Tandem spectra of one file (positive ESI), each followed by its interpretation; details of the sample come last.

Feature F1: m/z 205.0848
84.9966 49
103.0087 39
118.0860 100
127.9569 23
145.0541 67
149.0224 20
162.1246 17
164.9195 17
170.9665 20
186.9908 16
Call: Reads as calcium adduct ion (CaC6H17N2O3+). A better scan would help confirm this. Elutes at 1078 s.

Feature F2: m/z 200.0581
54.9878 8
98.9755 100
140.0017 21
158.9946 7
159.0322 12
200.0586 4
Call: Reads as calcium adduct ion (CaC7H14NO3+). Elutes at 1079 s.

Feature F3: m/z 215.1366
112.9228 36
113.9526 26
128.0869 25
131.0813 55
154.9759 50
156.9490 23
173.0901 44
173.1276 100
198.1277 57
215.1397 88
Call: Neutral losses: C3H6 to 173.0901. Elutes at 1080 s.

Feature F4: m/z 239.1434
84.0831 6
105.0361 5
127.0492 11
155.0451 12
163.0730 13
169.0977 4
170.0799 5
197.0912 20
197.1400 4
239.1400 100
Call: Not annotated. Elutes at 1080 s.

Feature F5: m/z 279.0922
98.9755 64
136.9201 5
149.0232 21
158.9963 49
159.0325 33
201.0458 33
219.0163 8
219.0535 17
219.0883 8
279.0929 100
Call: Ion formula C18H16OP+; adduct and structure open. Some main peaks are unassigned, so the spectrum may be mixed. Elutes at 1080 s.

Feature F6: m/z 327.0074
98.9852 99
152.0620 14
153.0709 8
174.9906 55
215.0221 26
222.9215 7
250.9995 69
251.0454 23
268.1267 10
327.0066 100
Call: Best ion formula, uncertain: C9H19Cl3O4P+. A better scan would help confirm this. Elutes at 1081 s.

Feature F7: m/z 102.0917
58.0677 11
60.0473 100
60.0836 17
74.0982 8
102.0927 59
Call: Best ion formula, uncertain: C5H12NO+. Elutes at 1082 s.

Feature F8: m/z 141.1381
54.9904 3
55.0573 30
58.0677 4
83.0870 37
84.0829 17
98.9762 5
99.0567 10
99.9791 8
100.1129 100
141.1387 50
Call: Best ion formula, uncertain: C8H17N2+. Elutes at 1083 s.
Peaks:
  141.1387: C8H17N2+ precursor
  100.1129: C6H14N+ (C2H3N lost)

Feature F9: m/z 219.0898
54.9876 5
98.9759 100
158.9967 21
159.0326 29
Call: Reads as metal adduct ion. Elutes at 1083 s.

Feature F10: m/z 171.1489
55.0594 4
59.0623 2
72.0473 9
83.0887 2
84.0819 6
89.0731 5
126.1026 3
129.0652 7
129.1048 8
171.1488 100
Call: Ion formula C9H19N2O+; adduct and structure open. A better scan would help confirm this. Elutes at 1085 s.

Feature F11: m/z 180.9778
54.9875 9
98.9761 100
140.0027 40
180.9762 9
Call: Reads as inorganic or metal-containing ion. Elutes at 1085 s.

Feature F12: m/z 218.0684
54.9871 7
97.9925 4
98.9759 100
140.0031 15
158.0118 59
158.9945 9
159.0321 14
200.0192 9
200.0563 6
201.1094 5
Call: Reads as calcium adduct ion (CaC7H16NO4+). Elutes at 1086 s.

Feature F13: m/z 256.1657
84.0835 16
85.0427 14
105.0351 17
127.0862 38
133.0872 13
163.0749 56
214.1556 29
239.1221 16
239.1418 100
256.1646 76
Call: Neutral losses: C2H2O to 214.1556. Elutes at 1086 s.

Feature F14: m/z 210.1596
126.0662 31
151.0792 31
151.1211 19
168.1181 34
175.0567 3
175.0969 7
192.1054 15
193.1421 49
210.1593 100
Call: Best ion formula, uncertain: C11H20N3O+. A better scan would help confirm this. Elutes at 1090 s.

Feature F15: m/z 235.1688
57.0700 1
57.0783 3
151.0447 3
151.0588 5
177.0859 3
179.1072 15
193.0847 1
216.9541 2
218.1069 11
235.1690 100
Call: Ion C15H23O2+, likely [M+H]+ of C15H22O2; structure open. Elutes at 1091 s.

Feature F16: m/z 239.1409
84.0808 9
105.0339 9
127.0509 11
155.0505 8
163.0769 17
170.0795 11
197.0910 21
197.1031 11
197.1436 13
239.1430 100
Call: Fragments with one fitting formula: 84.0808 C5H10N+. Often a marker: 84.0808 (lysine or pipecolate immonium); isomers are possible. Elutes at 1091 s.

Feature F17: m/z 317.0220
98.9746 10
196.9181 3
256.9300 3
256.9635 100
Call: Reads as inorganic or metal-containing ion. Elutes at 1092 s.

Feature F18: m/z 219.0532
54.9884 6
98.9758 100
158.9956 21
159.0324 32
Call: Reads as metal adduct ion. Elutes at 1093 s.

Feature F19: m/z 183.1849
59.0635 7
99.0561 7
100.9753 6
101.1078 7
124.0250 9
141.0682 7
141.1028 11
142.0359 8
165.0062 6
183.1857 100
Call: Best ion formula, uncertain: C11H23N2+. A better scan would help confirm this. Elutes at 1097 s.

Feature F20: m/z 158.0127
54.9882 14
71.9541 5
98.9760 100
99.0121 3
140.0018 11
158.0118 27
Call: Reads as inorganic or metal-containing ion. Elutes at 1101 s.

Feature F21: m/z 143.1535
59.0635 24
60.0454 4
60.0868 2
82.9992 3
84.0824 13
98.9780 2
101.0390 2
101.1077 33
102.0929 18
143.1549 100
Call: Neutral losses: C3H6 to 101.1077. Fragments with one fitting formula: 101.1077 C5H13N2+. Elutes at 1103 s.

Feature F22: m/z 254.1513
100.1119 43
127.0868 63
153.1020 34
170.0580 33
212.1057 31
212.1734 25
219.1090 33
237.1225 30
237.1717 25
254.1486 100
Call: Neutral losses: C3H6 to 212.1057. Fragments with one fitting formula: 127.0868 C6H11N2O+, 100.1119 C6H14N+. Elutes at 1104 s.

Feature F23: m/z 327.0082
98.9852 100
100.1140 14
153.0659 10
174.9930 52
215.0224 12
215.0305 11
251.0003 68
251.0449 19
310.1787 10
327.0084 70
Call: Ion formula C9H19Cl3O4P+; adduct and structure open. A better scan would help confirm this. Elutes at 1104 s.

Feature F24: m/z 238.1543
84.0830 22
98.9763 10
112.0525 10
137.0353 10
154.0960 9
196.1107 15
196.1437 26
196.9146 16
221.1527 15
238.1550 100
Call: Best ion formula, uncertain: C12H20N3O2+. This ion alone may not settle the call. Elutes at 1107 s.

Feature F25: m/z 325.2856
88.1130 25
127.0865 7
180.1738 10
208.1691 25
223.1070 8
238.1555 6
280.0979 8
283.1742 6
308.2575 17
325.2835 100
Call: Ion C19H37N2O2+, likely [M+H]+ of C19H36N2O2; structure open. Elutes at 1110 s.

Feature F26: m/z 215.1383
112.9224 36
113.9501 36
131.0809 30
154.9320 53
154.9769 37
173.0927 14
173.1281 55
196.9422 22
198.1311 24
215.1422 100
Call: Neutral losses: C2H2O to 173.1281. Fragments with one fitting formula: 131.0809 C5H11N2O2+. Elutes at 1112 s.

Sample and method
Run type: pooled QC
Method: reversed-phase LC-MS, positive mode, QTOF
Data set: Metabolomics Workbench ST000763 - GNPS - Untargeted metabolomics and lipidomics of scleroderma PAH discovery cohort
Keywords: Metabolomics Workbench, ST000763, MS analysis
